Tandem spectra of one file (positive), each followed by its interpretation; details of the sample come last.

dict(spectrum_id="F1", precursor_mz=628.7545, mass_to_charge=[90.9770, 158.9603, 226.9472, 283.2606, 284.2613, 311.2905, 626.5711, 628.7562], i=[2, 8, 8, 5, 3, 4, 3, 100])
Reads as inorganic or metal-containing ion. RT = 10.7 min

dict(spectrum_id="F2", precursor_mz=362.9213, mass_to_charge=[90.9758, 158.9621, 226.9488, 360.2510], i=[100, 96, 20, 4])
Reads as inorganic or metal-containing ion. RT = 10.7 min

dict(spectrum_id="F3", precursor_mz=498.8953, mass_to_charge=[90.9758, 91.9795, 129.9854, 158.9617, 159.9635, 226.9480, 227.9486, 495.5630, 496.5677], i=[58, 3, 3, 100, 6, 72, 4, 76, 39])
Reads as inorganic or metal-containing ion. RT = 11.0 min

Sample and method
Sample origin: Mus musculus
Instrument: impact
Preparation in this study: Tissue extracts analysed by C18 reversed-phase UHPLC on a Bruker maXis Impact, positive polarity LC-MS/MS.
Method: C18 RP-UHPLC positive maXis Impact
Material: cervix
Treatment: GBS colonization
MassIVE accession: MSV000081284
